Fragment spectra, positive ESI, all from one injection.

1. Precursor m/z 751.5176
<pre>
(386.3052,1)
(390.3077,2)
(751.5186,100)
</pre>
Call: Best ion formula, uncertain: C43H77O6P2+. This scan alone may not settle the call. Eluted at 390 s.

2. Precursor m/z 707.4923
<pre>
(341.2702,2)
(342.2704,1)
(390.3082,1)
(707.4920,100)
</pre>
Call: Best ion formula, uncertain: C46H69NaO2P+. This scan alone may not settle the call. Eluted at 390 s.

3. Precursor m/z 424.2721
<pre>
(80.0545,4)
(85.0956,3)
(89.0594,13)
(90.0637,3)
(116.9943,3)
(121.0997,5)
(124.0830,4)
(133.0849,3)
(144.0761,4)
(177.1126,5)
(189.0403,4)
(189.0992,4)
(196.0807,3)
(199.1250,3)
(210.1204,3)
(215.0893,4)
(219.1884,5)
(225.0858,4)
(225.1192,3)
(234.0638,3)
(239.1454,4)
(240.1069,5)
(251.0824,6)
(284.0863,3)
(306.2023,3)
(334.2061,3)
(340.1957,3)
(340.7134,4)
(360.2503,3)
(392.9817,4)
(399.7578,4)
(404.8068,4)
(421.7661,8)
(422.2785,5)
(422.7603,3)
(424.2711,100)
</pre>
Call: Low-mass fragments fit 144.0761 C5H10N3O2+, 89.0594 C4H9O2+. Eluted at 383 s.

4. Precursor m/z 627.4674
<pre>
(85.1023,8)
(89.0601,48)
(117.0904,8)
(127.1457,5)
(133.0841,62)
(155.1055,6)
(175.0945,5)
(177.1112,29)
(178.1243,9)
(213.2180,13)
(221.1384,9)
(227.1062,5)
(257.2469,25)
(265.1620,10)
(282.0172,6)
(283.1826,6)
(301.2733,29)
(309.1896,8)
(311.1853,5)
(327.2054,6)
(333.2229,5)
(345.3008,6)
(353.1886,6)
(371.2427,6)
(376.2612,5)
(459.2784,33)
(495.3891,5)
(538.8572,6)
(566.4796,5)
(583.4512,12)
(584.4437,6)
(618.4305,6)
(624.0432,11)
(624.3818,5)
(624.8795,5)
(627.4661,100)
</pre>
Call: Ion formula C32H67O11+; adduct and structure open. This scan alone may not settle the call. Estimated probability 0.97. Eluted at 384 s.

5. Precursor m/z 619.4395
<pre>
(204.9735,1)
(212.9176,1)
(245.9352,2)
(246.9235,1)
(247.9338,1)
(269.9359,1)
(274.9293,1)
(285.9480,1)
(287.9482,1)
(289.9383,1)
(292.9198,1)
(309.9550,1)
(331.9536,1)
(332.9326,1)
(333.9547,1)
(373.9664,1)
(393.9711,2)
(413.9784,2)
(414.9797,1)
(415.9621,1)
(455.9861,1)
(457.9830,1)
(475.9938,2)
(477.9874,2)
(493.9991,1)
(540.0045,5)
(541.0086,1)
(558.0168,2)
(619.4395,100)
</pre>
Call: Best ion formula, uncertain: C31H64NaO10+. Another ion of the same compound would help confirm this. Eluted at 391 s.

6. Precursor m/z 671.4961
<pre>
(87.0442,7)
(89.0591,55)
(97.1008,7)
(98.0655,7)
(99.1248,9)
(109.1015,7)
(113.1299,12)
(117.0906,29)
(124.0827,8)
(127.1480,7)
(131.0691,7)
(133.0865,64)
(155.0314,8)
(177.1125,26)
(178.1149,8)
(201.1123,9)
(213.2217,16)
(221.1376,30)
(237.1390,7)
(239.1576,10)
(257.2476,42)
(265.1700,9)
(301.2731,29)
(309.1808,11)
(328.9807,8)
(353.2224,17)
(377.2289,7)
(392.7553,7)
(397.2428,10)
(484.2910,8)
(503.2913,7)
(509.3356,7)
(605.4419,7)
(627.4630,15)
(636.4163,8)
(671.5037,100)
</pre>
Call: Low-mass fragments fit 127.1480 C9H19+, 109.1015 C8H13+, 97.1008 C7H13+, 89.0591 C4H9O2+, 87.0442 C4H7O2+. Eluted at 383 s.

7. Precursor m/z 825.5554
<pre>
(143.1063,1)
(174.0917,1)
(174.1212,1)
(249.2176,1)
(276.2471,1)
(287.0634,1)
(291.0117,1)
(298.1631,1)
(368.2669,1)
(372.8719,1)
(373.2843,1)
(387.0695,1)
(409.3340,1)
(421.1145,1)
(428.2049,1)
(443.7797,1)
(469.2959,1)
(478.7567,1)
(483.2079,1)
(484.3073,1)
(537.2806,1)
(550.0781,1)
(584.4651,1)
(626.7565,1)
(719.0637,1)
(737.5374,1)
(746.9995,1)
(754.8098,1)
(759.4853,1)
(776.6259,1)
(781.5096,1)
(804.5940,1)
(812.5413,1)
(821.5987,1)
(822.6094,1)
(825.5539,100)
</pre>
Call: Best ion formula, uncertain: C40H82NaO15+. Another ion of the same compound would help confirm this. Eluted at 382 s.

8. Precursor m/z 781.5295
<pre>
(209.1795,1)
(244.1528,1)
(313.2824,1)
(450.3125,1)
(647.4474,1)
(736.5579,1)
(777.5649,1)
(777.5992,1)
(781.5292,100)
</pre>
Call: Best ion formula, uncertain: C38H78NaO14+. Another ion of the same compound would help confirm this. Eluted at 383 s.
